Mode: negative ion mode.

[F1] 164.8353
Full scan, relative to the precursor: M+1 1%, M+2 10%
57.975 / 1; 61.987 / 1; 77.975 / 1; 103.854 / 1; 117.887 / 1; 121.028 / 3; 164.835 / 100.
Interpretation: Reads as inorganic or metal-containing ion. (p = 0.80). RT 3 s. Collision energy 30.

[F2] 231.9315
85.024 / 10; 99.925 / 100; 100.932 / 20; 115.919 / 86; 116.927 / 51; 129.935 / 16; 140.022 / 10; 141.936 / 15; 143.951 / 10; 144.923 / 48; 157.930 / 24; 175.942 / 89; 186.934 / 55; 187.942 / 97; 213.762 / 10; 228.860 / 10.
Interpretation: Reads as inorganic or metal-containing ion. (p = 0.80). RT 4 s. Collision energy 30.

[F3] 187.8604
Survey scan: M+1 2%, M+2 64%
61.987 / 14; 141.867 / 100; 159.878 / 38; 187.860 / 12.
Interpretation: Reads as inorganic or metal-containing ion. (p = 0.80). RT 4 s. Collision energy 30.

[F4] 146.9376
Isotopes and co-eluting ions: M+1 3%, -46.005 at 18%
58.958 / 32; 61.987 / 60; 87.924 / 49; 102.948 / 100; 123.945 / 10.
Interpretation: Reads as inorganic or metal-containing ion. (p = 0.80). RT 5 s. Collision energy 30.

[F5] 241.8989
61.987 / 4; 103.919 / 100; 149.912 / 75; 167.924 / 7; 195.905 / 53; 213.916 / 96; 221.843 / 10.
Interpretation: Reads as inorganic or metal-containing ion. (p = 0.80). RT 5 s. Collision energy 30.

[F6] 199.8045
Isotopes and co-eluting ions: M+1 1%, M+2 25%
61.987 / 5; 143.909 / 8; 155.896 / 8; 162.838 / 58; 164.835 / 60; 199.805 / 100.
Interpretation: Reads as inorganic or metal-containing ion. (p = 0.80). RT 7 s. Collision energy 30.

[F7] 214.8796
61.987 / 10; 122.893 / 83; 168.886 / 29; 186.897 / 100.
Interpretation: Reads as inorganic or metal-containing ion. (p = 0.80). RT 4 s. Collision energy 30.

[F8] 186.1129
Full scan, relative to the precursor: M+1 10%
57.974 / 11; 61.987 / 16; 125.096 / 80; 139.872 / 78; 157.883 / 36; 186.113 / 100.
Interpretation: The ion is C9H16NO3-. RT 4 s. Collision energy 30.

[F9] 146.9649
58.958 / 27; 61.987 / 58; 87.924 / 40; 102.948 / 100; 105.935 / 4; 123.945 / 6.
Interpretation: Reads as inorganic or metal-containing ion. (p = 0.80) The spectrum may be mixed. RT 5 s. Collision energy 30.

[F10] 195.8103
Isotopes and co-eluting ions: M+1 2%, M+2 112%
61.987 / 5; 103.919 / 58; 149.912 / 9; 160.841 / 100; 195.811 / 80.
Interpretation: Reads as inorganic or metal-containing ion. A better scan would help confirm this. (p = 0.78). RT 4 s. Collision energy 30.

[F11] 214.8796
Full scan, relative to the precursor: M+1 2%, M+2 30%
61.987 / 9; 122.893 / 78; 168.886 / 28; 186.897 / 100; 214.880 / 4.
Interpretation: Reads as inorganic or metal-containing ion. (p = 0.80). RT 8 s. Collision energy 30.

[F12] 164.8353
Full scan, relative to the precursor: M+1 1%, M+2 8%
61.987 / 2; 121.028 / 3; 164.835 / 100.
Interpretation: Reads as inorganic or metal-containing ion. A better scan would help confirm this. (p = 0.78). RT 7 s. Collision energy 30.

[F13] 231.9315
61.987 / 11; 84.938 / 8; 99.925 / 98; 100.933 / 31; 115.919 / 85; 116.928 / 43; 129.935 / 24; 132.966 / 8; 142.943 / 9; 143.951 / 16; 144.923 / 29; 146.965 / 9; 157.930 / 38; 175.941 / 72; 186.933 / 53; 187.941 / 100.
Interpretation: Reads as inorganic or metal-containing ion. (p = 0.80). RT 8 s. Collision energy 30.

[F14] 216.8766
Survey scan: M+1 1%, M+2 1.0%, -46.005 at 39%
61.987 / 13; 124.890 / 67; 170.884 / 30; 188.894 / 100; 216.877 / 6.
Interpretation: Reads as inorganic or metal-containing ion. (p = 0.80). RT 6 s. Collision energy 30.

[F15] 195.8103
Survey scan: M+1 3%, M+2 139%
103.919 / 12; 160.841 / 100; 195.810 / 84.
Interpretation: Reads as inorganic or metal-containing ion. (p = 0.80). RT 7 s. Collision energy 30.

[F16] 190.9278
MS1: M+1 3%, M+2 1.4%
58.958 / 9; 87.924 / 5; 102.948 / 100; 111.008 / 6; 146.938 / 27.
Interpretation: Reads as inorganic or metal-containing ion. (p = 0.80). RT 5 s. Collision energy 30.

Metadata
Source: Arabidopsis thaliana
Mass spectrometer: Thermo Q Exactive HF hybrid Orbitrap
Preparation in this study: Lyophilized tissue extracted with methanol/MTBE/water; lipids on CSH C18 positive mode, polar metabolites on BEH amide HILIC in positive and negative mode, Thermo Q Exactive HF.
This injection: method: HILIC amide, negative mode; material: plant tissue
Dataset: Arabidopsis Nit1 knockout metabolomics
